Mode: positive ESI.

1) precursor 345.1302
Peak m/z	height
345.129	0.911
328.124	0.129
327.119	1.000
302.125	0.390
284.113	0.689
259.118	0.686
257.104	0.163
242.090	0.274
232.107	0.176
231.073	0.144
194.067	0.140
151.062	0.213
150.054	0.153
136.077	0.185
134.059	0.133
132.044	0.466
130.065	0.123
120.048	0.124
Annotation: Precursor loses H2O to 327.119, HNCO to 302.125. Tentative formulas, best first: C14H21N2O8+ (score 0.80, explains 86%). The first would be C14H20N2O8 as [M+H]+. If C14H21N2O8+: fragments: 327.119 C14H19N2O7+, 302.125 C13H20NO7+, 284.113 C13H18NO6+, 259.118 C12H19O6+, 257.104 C12H17O6+, 194.067 C6H12NO6+, 150.054 C8H8NO2+, 136.077 C8H10NO+, 134.059 C8H8NO+, 132.044 C8H6NO+, 130.065 C9H8N+. tR 74 s.

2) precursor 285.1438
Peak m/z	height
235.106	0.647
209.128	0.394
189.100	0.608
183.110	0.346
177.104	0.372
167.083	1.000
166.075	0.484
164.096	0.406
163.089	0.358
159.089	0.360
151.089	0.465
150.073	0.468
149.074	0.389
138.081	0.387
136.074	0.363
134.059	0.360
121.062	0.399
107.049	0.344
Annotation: No confident match or formula. tR 63 s.

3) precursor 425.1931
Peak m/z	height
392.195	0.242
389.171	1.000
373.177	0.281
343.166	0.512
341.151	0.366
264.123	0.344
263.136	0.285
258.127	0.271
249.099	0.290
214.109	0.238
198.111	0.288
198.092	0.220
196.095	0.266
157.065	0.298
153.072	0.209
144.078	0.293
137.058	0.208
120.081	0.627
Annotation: Ion formula probably C20H29N2O8+. A better scan would help confirm this. Confidence 0.60. tR 88 s.
Candidates for C20H28N2O8 [M+H]+, with the chance of each: O=C(O)C(Cc1ccccc1)NC(=O)C1CCCN1CC(=O)C(O)C(O)C(O)CO (in silico), p=10% | O=C(O)C(Cc1ccccc1)NC(=O)C1CCCN1CC1(O)OC(CO)C(O)C1O (in silico), p=3% | other, p=87%
Peak assignments: 120.081: C8H10N+ | 137.058: C8H9O2+ | 157.065: C11H9O+ | 196.095: C10H14NO3+ | 198.092: C13H12NO+ | 198.111: C10H16NO3+ | 258.127: C19H16N+ loss of CH13NO8 | 264.123: C14H18NO4+ loss of C6H11NO4 | 341.151: C19H21N2O4+ loss of CH8O4 | 343.166: C19H23N2O4+ loss of CH6O4 | 389.171: C20H25N2O6+ loss of 2 H2O

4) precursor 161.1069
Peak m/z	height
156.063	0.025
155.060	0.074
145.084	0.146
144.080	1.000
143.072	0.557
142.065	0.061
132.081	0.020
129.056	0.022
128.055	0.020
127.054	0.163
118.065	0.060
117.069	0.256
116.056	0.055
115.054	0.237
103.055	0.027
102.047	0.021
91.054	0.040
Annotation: [M+H]+ of C10H12N2, probably Tryptamine, NCCc1c[nH]c2ccccc12. Likely class: Indoles and derivatives. A better scan would help confirm this. Confidence 0.76. tR 85 s.
Candidates for C10H12N2 [M+H]+, with the chance of each: Tryptamine, NCCc1c[nH]c2ccccc12, p=76% | other, p=24%
Peak assignments: 91.054: C7H7+ loss of C3H6N2 | 115.054: C9H7+ loss of CH6N2 | 117.069: C9H9+ loss of CH4N2 | 118.065: C8H8N+ loss of C2H5N | 144.080: C10H10N+ loss of NH3

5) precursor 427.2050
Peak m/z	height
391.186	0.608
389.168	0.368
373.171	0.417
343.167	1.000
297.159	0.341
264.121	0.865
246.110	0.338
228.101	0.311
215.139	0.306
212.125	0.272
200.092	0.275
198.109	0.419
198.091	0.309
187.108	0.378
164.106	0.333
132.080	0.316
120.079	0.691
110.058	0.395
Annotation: Precursor loses 2 H2O to 391.186, 3 H2O to 373.171. tR 95 s.

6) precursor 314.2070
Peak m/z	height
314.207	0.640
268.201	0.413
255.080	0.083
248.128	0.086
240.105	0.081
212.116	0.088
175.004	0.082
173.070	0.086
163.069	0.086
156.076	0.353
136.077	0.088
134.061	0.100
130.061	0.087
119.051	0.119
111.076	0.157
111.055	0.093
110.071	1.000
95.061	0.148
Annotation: Ion formula probably C15H28N3O4+. A better scan would help confirm this. Confidence 0.75. tR 62 s.
Peak assignments: 95.061: C5H7N2+ | 110.071: C5H8N3+ | 111.055: C5H7N2O+ | 119.051: C8H7O+ loss of C7H21N3O3 | 130.061: C4H8N3O2+ loss of C11H20O2 | 134.061: C8H8NO+ loss of C7H20N2O3 | 136.077: C8H10NO+ loss of C7H18N2O3 | 156.076: C6H10N3O2+ loss of C9H18O2 | 212.116: C13H14N3+ loss of C2H14O4 | 268.201: C14H26N3O2+ loss of CH2O2 | 314.207: precursor

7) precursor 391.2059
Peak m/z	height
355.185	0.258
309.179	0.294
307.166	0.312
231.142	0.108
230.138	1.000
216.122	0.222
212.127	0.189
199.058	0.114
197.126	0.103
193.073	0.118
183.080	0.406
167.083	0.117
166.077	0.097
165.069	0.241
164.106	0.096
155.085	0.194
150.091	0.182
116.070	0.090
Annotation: C17H31N2O8+; most likely C17H30N2O8 as [M+H]+. No structure assigned. Confidence 0.90. tR 80 s.
Candidates for C17H30N2O8 [M+H]+, with the chance of each: CC(C)CC(NCC(=O)C(O)C(O)C(O)CO)C(=O)N1CCCC1C(=O)O (in silico), p=12% | CCC(C)C(NCC(=O)C(O)C(O)C(O)CO)C(=O)N1CCCC1C(=O)O (in silico), p=4% | other, p=84%
Peak assignments: 116.070: C5H10NO2+ | 150.091: C9H12NO+ | 155.085: C12H11+ | 164.106: C10H14NO+ | 165.069: C13H9+ | 167.083: C13H11+ | 183.080: C13H11O+ | 197.126: C10H17N2O2+ loss of C7H14O6 | 212.127: C11H18NO3+ loss of C6H13NO5 | 216.122: C10H18NO4+ loss of C7H13NO4 | 230.138: C11H20NO4+ loss of C6H11NO4 | 307.166: C16H23N2O4+ loss of CH8O4 | 309.179: C16H25N2O4+ loss of CH6O4 | 355.185: C17H27N2O6+ loss of 2 H2O

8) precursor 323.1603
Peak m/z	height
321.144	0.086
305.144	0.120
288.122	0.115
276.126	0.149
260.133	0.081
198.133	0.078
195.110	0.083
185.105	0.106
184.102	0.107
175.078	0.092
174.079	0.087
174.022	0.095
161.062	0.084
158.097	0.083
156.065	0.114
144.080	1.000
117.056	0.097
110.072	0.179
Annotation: Ion formula probably C16H23N2O5+. A better scan would help confirm this. Confidence 0.75. tR 73 s.
Peak assignments: 117.056: C5H9O3+ | 144.080: C10H10N+ loss of C6H13NO5 | 156.065: C7H10NO3+ loss of C9H13NO2 | 158.097: C11H12N+ loss of C5H11NO5 | 185.105: C12H13N2+ loss of C4H10O5 | 288.122: C16H18NO4+ loss of H2O + NH3

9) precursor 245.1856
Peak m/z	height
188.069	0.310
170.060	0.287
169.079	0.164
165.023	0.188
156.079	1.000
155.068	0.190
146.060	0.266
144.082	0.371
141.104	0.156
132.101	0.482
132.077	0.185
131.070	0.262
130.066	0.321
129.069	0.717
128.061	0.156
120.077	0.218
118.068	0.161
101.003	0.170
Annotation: By mass alone: 141.104 C7H13N2O+. Tentative formulas, best first: C12H25N2O3+ (score 0.21, explains 55%). tR 107 s.

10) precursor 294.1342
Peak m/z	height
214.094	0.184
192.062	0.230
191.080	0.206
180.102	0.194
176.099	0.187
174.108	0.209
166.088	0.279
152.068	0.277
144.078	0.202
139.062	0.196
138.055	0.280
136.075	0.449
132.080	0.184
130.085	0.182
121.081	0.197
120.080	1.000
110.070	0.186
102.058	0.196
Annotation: Ion formula probably C15H20NO5+. Confidence 0.74. tR 63 s.
Peak assignments: 120.080: C8H10N+ loss of C7H10O5 | 130.085: C6H12NO2+ loss of C9H8O3 | 132.080: C9H10N+ loss of C6H10O5 | 136.075: C8H10NO+ loss of C7H10O4 | 138.055: C7H8NO2+ loss of C8H12O3 | 180.102: C10H14NO2+ loss of C5H6O3

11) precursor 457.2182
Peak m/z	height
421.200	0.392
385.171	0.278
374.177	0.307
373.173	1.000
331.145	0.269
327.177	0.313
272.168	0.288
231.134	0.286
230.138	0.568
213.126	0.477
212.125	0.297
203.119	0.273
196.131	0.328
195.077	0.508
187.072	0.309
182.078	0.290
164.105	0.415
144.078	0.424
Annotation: Not annotated. tR 92 s.

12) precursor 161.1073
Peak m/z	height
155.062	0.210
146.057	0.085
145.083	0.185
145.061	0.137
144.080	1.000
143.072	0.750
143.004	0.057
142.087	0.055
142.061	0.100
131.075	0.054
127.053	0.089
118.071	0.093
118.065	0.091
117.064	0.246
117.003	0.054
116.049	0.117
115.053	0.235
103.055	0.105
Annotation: [M+H]+ of C10H12N2, probably Tryptamine, NCCc1c[nH]c2ccccc12. Likely class: Indoles and derivatives. Confidence 0.80. tR 76 s.
Candidates for C10H12N2 [M+H]+, with the chance of each: Tryptamine, NCCc1c[nH]c2ccccc12, p=80% | other, p=20%
Peak assignments: 103.055: C8H7+ loss of C2H6N2 | 115.053: C9H7+ loss of CH6N2 | 116.049: C8H6N+ loss of C2H7N | 144.080: C10H10N+ loss of NH3

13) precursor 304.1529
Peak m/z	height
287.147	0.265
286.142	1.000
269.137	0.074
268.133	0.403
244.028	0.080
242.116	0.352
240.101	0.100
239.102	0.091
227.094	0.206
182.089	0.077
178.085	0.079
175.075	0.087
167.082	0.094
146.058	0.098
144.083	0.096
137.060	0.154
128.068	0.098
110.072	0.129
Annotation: C17H22NO4+; most likely C17H21NO4 as [M+H]+. No structure assigned. Confidence 0.72. tR 81 s.
Candidates for C17H21NO4 [M+H]+, with the chance of each: Hydromorphinol, CN1CCC23c4c5ccc(O)c4OC2C(O)CCC3(O)C1C5, p=47% | nor-6-Oxycodol, COc1ccc2c3c1OC1C(O)CCC4(O)C(C2)NCCC314, p=13% | CN1CCC23COc4c(O)ccc(c42)CC1C3(O)CCC=O, p=5% | other, p=35%
Peak assignments: 137.060: C8H9O2+ loss of C9H13NO2 | 175.075: C11H11O2+ loss of C6H11NO2 | 178.085: C10H12NO2+ loss of C7H10O2 | 240.101: C15H14NO2+ loss of C2H8O2 | 242.116: C15H16NO2+ loss of C2H6O2 | 268.133: C17H18NO2+ loss of 2 H2O | 286.142: C17H20NO3+ loss of H2O

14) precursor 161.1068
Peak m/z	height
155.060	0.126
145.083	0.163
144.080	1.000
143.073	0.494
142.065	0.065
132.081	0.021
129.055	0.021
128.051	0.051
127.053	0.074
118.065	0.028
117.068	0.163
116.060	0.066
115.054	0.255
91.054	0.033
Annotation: [M+H]+ of C10H12N2, probably Tryptamine, NCCc1c[nH]c2ccccc12. Likely class: Indoles and derivatives. A better scan would help confirm this. Confidence 0.74. tR 83 s.
Candidates for C10H12N2 [M+H]+, with the chance of each: Tryptamine, NCCc1c[nH]c2ccccc12, p=74% | other, p=26%
Peak assignments: 115.054: C9H7+ loss of CH6N2 | 117.068: C9H9+ loss of CH4N2 | 144.080: C10H10N+ loss of NH3

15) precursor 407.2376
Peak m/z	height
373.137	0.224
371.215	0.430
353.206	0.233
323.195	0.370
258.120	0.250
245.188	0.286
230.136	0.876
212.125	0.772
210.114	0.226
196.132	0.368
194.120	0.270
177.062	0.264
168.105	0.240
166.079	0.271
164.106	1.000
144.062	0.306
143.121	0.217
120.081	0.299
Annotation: Ion formula probably C18H35N2O8+. A better scan would help confirm this. Confidence 0.72. tR 103 s.
Peak assignments: 120.081: C8H10N+ | 164.106: C10H14NO+ | 194.120: C11H16NO2+ | 196.132: C11H18NO2+ | 210.114: C11H16NO3+ loss of C7H19NO5 | 212.125: C11H18NO3+ loss of C7H17NO5 | 230.136: C11H20NO4+ loss of C7H15NO4 | 323.195: C17H27N2O4+ loss of CH8O4 | 353.206: C18H29N2O5+ loss of 3 H2O | 371.215: C18H31N2O6+ loss of 2 H2O

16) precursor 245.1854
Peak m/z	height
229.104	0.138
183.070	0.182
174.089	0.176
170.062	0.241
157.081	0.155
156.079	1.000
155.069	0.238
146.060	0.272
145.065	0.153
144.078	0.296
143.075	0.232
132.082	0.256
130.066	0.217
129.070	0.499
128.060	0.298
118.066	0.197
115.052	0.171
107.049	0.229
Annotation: Tentative formulas, best first: C12H25N2O3+ (score 0.21, explains 48%). tR 106 s.

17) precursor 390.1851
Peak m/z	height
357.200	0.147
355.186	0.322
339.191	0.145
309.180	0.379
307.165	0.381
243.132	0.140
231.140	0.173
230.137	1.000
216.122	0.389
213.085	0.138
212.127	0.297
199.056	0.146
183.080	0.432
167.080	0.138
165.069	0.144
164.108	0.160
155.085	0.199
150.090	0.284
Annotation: Unknown. tR 78 s.

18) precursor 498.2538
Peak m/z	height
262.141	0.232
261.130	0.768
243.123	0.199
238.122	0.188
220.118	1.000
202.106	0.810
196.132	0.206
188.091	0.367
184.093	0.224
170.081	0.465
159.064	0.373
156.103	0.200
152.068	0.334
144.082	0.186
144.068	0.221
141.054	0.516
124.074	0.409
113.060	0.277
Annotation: Tentative formulas, best first: C25H40NO7S+ (score 0.26, explains 96%). tR 80 s.

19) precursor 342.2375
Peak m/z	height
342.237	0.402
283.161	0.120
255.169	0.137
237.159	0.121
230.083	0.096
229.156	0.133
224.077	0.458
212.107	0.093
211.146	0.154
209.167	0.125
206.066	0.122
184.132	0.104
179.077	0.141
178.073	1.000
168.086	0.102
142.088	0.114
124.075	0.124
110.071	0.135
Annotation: Precursor loses C3H9N to 283.161. By mass alone: 142.088 C7H12NO2+. tR 89 s.

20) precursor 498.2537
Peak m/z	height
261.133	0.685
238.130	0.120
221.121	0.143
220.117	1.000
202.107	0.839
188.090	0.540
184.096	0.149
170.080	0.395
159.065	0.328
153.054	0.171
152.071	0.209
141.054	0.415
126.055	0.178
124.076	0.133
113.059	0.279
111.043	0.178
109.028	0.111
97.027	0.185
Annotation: Tentative formulas, best first: C21H40NO12+ (score 0.30, explains 97%); C25H40NO7S+ (score 0.16, explains 100%). tR 85 s.

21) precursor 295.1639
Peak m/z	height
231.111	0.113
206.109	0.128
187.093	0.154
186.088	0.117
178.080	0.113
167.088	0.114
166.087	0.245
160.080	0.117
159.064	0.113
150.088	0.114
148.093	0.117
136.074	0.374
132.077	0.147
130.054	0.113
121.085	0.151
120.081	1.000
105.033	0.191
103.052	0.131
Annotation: Ion formula probably C15H23N2O4+. A better scan would help confirm this. Confidence 0.70. tR 73 s.
Peak assignments: 103.052: C3H7N2O2+ loss of C12H16O2 | 105.033: C7H5O+ loss of C8H18N2O3 | 120.081: C8H10N+ loss of C7H13NO4 | 136.074: C8H10NO+ loss of C7H13NO3 | 159.064: C7H11O4+ loss of C8H12N2 | 166.087: C9H12NO2+ loss of C6H11NO2 | 231.111: C13H15N2O2+ loss of C2H8O2

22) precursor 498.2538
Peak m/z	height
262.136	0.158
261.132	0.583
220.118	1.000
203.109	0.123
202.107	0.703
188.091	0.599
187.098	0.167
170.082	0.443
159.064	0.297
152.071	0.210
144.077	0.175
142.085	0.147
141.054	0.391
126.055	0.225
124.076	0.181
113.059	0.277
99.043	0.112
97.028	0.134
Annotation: Tentative formulas, best first: C21H40NO12+ (score 0.47, explains 97%); C25H40NO7S+ (score 0.28, explains 100%); C28H36NO7+ (score 0.21, explains 97%). tR 86 s.

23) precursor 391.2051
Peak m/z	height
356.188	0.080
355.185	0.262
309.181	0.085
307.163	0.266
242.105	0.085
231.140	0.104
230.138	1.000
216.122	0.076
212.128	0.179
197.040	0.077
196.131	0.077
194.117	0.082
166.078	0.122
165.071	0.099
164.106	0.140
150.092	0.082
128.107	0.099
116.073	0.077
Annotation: C17H31N2O8+; most likely C17H30N2O8 as [M+H]+. No structure assigned. Likely class: Carboxylic acids and derivatives. Confidence 0.90. tR 96 s.
Candidates for C17H30N2O8 [M+H]+, with the chance of each: CC(C)CC(NCC(=O)C(O)C(O)C(O)CO)C(=O)N1CCCC1C(=O)O (in silico), p=17% | CCC(C)C(NCC(=O)C(O)C(O)C(O)CO)C(=O)N1CCCC1C(=O)O (in silico), p=3% | other, p=80%
Peak assignments: 128.107: C7H14NO+ | 150.092: C9H12NO+ | 164.106: C10H14NO+ | 165.071: C13H9+ | 194.117: C11H16NO2+ loss of C6H15NO6 | 196.131: C11H18NO2+ loss of C6H13NO6 | 212.128: C11H18NO3+ loss of C6H13NO5 | 216.122: C10H18NO4+ loss of C7H13NO4 | 230.138: C11H20NO4+ loss of C6H11NO4 | 307.163: C16H23N2O4+ loss of CH8O4 | 309.181: C16H25N2O4+ loss of CH6O4 | 355.185: C17H27N2O6+ loss of 2 H2O

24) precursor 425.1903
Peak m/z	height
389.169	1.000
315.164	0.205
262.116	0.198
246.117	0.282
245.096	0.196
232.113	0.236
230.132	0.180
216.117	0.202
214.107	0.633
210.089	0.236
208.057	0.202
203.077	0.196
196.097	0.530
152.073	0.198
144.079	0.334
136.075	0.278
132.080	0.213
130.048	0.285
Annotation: C20H29N2O8+; most likely C20H28N2O8 as [M+H]+. No structure assigned. Likely class: Carboxylic acids and derivatives. A better scan would help confirm this. Confidence 0.83. tR 70 s.
Candidates for C20H28N2O8 [M+H]+, with the chance of each: O=C(O)C(Cc1ccccc1)NC(=O)C1CCCN1CC(=O)C(O)C(O)C(O)CO (in silico), p=14% | O=C(O)C(Cc1ccccc1)NC(=O)C1CCCN1CC1(O)OC(CO)C(O)C1O (in silico), p=5% | other, p=81%
Peak assignments: 132.080: C9H10N+ | 136.075: C8H10NO+ | 144.079: C10H10N+ | 196.097: C10H14NO3+ | 214.107: C10H16NO4+ | 232.113: C17H14N+ loss of C3H15NO8 | 389.169: C20H25N2O6+ loss of 2 H2O

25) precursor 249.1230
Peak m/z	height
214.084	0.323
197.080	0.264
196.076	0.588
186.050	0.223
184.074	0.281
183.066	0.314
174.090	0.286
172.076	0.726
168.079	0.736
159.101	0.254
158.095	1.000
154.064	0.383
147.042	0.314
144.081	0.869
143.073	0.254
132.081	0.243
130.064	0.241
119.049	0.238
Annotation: C13H17N2O3+; most likely C13H16N2O3 as [M+H]+. No structure assigned. Confidence 0.77. tR 69 s.
Candidates for C13H16N2O3 [M+H]+, with the chance of each: 2-amino-3-[2-(2-hydroxyethyl)-1H-indol-3-yl]propanoic acid, NC(Cc1c(CCO)[nH]c2ccccc12)C(=O)O, p=26% | NC(CC12COCC1Nc1ccccc12)C(=O)O, p=6% | NC(CC12CCOC1Nc1ccccc12)C(=O)O, p=4% | NC(CC12OCCC1Nc1ccccc12)C(=O)O, p=4% | other, p=60%
Peak assignments: 119.049: C8H7O+ loss of C5H10N2O2 | 130.064: C9H8N+ loss of C4H9NO3 | 132.081: C9H10N+ loss of C4H7NO3 | 144.081: C10H10N+ loss of C3H7NO3 | 154.064: C11H8N+ loss of C2H9NO3 | 158.095: C11H12N+ loss of C2H5NO3 | 168.079: C12H10N+ loss of CH7NO3 | 172.076: C11H10NO+ loss of C2H7NO2 | 174.090: C11H12NO+ loss of C2H5NO2 | 184.074: C12H10NO+ loss of CH7NO2 | 196.076: C13H10NO+ loss of 2 H2O + NH3 | 214.084: C13H12NO2+ loss of H2O + NH3

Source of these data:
The study covers: Homo sapiens, Rattus norvegicus
MS platform: maXis
Preparation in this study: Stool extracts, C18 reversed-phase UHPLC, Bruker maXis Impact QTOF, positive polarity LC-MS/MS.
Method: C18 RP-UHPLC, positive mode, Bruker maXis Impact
Material: stool
Study: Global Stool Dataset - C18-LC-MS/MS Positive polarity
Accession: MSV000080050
